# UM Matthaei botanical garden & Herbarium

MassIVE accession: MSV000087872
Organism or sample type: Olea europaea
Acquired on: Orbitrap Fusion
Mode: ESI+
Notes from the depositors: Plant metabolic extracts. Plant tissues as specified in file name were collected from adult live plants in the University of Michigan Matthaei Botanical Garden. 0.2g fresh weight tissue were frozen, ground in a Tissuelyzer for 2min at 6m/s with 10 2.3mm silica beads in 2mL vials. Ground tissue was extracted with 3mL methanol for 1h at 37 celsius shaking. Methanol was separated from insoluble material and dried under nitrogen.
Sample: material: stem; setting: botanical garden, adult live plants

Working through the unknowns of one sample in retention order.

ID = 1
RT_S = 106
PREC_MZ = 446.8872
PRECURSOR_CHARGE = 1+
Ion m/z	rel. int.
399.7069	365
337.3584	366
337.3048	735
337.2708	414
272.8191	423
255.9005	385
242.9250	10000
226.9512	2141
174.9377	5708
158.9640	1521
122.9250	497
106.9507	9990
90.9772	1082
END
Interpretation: Likely inorganic or metal-containing ion. Confidence 0.80.

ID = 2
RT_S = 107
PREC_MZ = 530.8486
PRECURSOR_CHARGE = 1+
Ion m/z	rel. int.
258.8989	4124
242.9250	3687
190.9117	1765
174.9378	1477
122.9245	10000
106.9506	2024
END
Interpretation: Likely inorganic or metal-containing ion. Confidence 0.80.

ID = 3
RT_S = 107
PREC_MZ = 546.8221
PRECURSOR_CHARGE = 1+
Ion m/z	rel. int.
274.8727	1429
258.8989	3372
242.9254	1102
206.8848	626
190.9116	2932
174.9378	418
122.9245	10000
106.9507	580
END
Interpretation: Likely inorganic or metal-containing ion. Confidence 0.80.

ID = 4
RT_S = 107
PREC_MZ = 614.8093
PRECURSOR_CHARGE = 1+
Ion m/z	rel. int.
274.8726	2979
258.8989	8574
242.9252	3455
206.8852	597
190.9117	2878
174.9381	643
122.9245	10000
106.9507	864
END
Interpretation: Likely inorganic or metal-containing ion. Confidence 0.80.

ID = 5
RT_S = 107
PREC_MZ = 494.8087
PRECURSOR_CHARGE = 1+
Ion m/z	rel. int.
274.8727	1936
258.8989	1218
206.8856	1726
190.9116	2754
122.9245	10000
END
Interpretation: Likely inorganic or metal-containing ion. Confidence 0.80.

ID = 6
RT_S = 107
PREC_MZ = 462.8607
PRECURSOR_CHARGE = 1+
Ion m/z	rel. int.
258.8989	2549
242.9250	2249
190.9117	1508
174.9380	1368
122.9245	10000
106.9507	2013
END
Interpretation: Likely inorganic or metal-containing ion. Confidence 0.80.

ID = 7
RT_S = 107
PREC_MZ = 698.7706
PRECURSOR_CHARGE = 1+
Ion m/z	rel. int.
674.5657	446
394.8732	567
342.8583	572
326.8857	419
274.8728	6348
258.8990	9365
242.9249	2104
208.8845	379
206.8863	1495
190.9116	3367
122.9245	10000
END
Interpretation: Likely inorganic or metal-containing ion. Confidence 0.80.

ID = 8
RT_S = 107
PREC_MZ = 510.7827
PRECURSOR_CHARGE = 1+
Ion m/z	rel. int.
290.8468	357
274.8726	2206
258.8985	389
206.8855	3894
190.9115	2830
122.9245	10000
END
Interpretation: Likely inorganic or metal-containing ion. Confidence 0.80.

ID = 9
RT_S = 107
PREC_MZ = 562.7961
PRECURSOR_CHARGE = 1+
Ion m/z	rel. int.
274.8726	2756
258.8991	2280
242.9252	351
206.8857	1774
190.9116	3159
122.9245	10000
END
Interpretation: Likely inorganic or metal-containing ion. Confidence 0.80.

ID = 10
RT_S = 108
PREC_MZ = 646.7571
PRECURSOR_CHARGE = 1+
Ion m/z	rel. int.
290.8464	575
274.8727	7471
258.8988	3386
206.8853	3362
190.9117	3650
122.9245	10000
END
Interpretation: Likely inorganic or metal-containing ion. Confidence 0.80.

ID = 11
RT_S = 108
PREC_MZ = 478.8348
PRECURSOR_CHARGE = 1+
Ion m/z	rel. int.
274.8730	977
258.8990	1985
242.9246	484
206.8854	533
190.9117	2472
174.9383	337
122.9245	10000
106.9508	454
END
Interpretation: Likely inorganic or metal-containing ion. Confidence 0.80.

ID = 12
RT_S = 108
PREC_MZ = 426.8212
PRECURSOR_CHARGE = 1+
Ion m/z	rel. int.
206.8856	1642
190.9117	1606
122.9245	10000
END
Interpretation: Likely inorganic or metal-containing ion. Confidence 0.80.

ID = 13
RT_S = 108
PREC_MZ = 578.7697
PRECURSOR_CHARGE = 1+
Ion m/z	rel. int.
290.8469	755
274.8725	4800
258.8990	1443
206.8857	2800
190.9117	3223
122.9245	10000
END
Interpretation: Likely inorganic or metal-containing ion. Confidence 0.80.

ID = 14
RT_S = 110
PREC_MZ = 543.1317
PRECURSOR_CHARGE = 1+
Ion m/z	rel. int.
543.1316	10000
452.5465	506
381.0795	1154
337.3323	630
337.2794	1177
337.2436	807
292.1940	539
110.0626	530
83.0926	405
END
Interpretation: The ion is C21H28NaO15+. This scan alone may not settle the call.

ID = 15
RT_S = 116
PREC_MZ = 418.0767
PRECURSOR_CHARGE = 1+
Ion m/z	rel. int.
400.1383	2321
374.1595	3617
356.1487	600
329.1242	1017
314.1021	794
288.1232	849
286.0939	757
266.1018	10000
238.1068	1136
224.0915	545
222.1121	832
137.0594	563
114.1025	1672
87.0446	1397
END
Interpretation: Reads as iron adduct ion (FeC12H26O12+). This scan alone may not settle the call. Confidence 0.78.

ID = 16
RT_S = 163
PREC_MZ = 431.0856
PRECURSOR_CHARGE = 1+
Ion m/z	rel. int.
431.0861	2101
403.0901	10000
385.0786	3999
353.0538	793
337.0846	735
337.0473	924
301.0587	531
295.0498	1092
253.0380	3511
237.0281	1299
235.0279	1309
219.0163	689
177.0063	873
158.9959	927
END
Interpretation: Likely metal adduct ion. Confidence 0.57.

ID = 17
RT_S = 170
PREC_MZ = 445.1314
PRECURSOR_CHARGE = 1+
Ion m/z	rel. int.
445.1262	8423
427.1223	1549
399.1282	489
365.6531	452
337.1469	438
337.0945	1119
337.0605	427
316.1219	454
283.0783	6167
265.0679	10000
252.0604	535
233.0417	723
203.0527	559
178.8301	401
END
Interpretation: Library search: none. Tentative formulas, best first: C24H21N4O3S+ (70% of fragment height). Losses from the precursor: C6H10O5 to 283.0783, C6H12O6 to 265.0679.

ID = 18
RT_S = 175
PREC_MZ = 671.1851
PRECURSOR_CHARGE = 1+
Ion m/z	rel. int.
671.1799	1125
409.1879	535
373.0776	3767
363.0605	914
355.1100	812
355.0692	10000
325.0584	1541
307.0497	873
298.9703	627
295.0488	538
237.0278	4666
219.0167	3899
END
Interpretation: Likely siloxane background ion. Confidence 0.95.

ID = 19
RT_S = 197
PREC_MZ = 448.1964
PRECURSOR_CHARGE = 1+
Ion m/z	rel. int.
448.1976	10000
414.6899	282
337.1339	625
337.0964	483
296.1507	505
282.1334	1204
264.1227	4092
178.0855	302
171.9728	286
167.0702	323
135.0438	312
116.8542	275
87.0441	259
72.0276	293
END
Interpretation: Tentatively COc1cc2c(cc1O)C(Cc1ccc(OC3OC(CO)C(O)C(O)C3O)cc1)NCC2 or a related isomer (C23H29NO8, [M+H]+). Class: Isoquinolines and derivatives. This scan alone may not settle the call. Confidence 0.51.
Fragment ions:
87.0441 = C4H7O2+
135.0438 = C8H7O2+
167.0702 = C9H11O3+
178.0855 = C10H12NO2+
264.1227 = C14H18NO4+
282.1334 = C14H20NO5+
448.1976 = precursor

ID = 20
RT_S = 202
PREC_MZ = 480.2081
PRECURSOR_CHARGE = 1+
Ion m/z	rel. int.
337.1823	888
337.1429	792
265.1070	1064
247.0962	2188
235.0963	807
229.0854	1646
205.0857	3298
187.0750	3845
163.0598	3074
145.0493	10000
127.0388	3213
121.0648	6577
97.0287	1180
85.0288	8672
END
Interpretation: Tentatively OCC1OC(OCCc2ccc(OC3OC(CO)C(O)C(O)C3O)cc2)C(O)C(O)C1O or a related isomer (C20H30O12, [M+NH4]+). Confidence 0.51.
Fragment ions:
85.0288 = C4H5O2+
97.0287 = C5H5O2+
121.0648 = C8H9O+
127.0388 = C6H7O3+
145.0493 = C6H9O4+
163.0598 = C6H11O5+
187.0750 = C12H11O2+
205.0857 = C12H13O3+
229.0854 = C14H13O3+
235.0963 = C13H15O4+
247.0962 = C14H15O4+

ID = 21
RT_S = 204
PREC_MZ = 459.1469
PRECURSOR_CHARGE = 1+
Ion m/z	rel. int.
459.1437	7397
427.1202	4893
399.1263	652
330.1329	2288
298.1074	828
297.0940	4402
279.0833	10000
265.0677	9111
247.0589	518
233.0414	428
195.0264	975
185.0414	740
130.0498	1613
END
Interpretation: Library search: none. No confident formula. Losses from the precursor: CH4O to 427.1202, C6H10O5 to 297.0940, C6H12O6 to 279.0833. By mass alone: 130.0498 C5H8NO3+.

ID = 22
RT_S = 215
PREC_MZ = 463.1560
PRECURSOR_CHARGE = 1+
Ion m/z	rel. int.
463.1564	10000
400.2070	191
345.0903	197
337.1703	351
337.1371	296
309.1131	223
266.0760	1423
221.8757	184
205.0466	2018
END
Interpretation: [M+Na]+ of C21H28O10; best candidate, uncertain: COc1cc(C(O)C(CO)Oc2c(OC)cc(C(O)C(O)CO)cc2OC)ccc1O. This scan alone may not settle the call. Confidence 0.52.
Fragment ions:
205.0466 = C9H10NaO4+
266.0760 = C11H15NaO6+•
463.1564 = precursor
Ranked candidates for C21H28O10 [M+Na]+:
COc1cc(C(O)C(CO)Oc2c(OC)cc(C(O)C(O)CO)cc2OC)ccc1O 0.52
other 0.48

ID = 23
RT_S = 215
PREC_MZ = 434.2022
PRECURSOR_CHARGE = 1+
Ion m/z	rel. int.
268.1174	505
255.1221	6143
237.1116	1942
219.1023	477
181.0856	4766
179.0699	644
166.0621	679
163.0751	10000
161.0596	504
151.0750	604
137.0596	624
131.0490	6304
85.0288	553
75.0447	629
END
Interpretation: Tentatively COc1cc(C=CCO)ccc1OC(CO)COC1OC(CO)C(O)C(O)C1O or a related isomer (C19H28O10, [M+NH4]+). Confidence 0.52.
Fragment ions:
75.0447 = C3H7O2+
85.0288 = C4H5O2+
131.0490 = C9H7O+
137.0596 = C8H9O2+
151.0750 = C9H11O2+
161.0596 = C10H9O2+
163.0751 = C10H11O2+
179.0699 = C10H11O3+
181.0856 = C10H13O3+
237.1116 = C13H17O4+
255.1221 = C13H19O5+
268.1174 = C13H18NO5+
Ranked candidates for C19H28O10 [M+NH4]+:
COc1cc(C=CCO)ccc1OC(CO)COC1OC(CO)C(O)C(O)C1O 0.28
COc1cc(C=CCOC(CO)COC2OC(CO)C(O)C(O)C2O)ccc1O 0.13
other 0.59

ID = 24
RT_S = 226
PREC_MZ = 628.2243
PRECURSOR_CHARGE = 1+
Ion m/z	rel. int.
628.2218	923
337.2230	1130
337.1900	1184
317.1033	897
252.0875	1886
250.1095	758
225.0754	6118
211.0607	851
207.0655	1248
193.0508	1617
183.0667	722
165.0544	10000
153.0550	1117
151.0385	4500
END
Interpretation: Ion formula probably C28H38NO15+. Confidence 0.55.
Fragment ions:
151.0385 = C8H7O3+
153.0550 = C8H9O3+
165.0544 = C9H9O3+
207.0655 = C11H11O4+
211.0607 = C10H11O5+
225.0754 = C11H13O5+
337.2230 = C19H31NO4+•
628.2218 = precursor
Ranked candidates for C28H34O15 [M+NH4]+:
C#CCOC(=O)CC1C(C(=O)OC)=COC(OC2OC(COC(C)=O)C(OC(C)=O)C(OC(C)=O)C2OC(C)=O)C1=CC 0.12
other 0.88

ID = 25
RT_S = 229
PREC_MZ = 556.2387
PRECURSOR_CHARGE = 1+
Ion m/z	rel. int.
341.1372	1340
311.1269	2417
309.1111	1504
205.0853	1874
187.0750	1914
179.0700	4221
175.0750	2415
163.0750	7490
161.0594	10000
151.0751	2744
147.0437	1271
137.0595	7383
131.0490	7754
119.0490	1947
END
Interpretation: Tentatively COc1cc(C(OC2OC(CO)C(O)C(O)C2O)C(CO)Oc2ccc(C=CCO)cc2OC)ccc1O or a related isomer (C26H34O12, [M+NH4]+). Confidence 0.53.
Fragment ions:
119.0490 = C8H7O+
131.0490 = C9H7O+
137.0595 = C8H9O2+
147.0437 = C9H7O2+
151.0751 = C9H11O2+
161.0594 = C10H9O2+
163.0750 = C10H11O2+
175.0750 = C11H11O2+
179.0700 = C10H11O3+
187.0750 = C12H11O2+
205.0853 = C12H13O3+
Ranked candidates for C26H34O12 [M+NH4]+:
Citrusin A, COc1cc(C=CCO)ccc1OC(CO)C(O)c1ccc(OC2OC(CO)C(O)C(O)C2O)c(OC)c1 0.30
COc1ccc(C(OC2OC(CO)C(O)C(O)C2O)C(CO)Oc2ccc(C=CCO)cc2OC)cc1O 0.13
COc1cc(C(OC2OC(CO)C(O)C(O)C2O)C(CO)Oc2ccc(C=CCO)cc2OC)ccc1O 0.11
COc1cc(C(O)C(CO)Oc2ccc(C=CCOC3OC(CO)C(O)C(O)C3O)cc2OC)ccc1O 0.07
COc1cc(C(O)C(COC2OC(CO)C(O)C(O)C2O)Oc2ccc(C=CCO)cc2OC)ccc1O 0.07
other 0.32

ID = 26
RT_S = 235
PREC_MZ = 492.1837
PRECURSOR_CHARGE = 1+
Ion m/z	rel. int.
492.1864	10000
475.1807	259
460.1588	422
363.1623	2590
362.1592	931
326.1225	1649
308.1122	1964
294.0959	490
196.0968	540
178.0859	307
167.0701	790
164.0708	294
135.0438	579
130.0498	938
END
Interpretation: Ion formula probably C24H30NO10+. This scan alone may not settle the call. Confidence 0.71.
Fragment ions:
130.0498 = C5H8NO3+
135.0438 = C8H7O2+
164.0708 = C9H10NO2+
167.0701 = C9H11O3+
178.0859 = C10H12NO2+
196.0968 = C10H14NO3+
294.0959 = C14H16NO6+
308.1122 = C15H18NO6+
326.1225 = C15H20NO7+
362.1592 = C19H24NO6+
460.1588 = C23H26NO9+
492.1864 = precursor

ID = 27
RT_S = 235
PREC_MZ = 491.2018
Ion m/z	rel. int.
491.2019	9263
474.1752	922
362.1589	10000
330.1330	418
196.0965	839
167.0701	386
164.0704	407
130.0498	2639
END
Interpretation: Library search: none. Tentative formulas, best first: C24H31N2O9+ (100% of fragment height). Top candidate: [M+NH4]+ of C24H27NO9. Assuming C24H31N2O9+: peaks explained: 474.1752 C24H28NO9+, 362.1589 C19H24NO6+, 330.1330 C18H20NO5+, 196.0965 C10H14NO3+, 164.0704 C9H10NO2+, 130.0498 C5H8NO3+. Losses from the precursor: C5H7NO3 to 362.1589.

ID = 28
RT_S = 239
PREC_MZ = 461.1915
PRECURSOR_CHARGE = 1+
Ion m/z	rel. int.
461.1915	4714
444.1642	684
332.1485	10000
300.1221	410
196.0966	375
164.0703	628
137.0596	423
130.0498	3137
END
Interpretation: Ion formula probably C23H29N2O8+. This scan alone may not settle the call. Confidence 0.75.
Fragment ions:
130.0498 = C5H8NO3+
137.0596 = C8H9O2+
164.0703 = C9H10NO2+
300.1221 = C17H18NO4+
332.1485 = C18H22NO5+
444.1642 = C23H26NO8+
461.1915 = precursor

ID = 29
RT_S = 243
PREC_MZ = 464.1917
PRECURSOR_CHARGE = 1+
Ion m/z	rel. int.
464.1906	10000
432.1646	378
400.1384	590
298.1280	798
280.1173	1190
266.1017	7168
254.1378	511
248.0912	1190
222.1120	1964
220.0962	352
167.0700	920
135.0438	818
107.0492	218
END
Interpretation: The ion is C23H30NO9+. This scan alone may not settle the call. Confidence 0.90.
Fragment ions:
135.0438 = C8H7O2+
167.0700 = C9H11O3+
220.0962 = C12H14NO3+
222.1120 = C12H16NO3+
248.0912 = C13H14NO4+
254.1378 = C13H20NO4+
266.1017 = C13H16NO5+
280.1173 = C14H18NO5+
298.1280 = C14H20NO6+
400.1384 = C21H22NO7+
432.1646 = C22H26NO8+
464.1906 = precursor
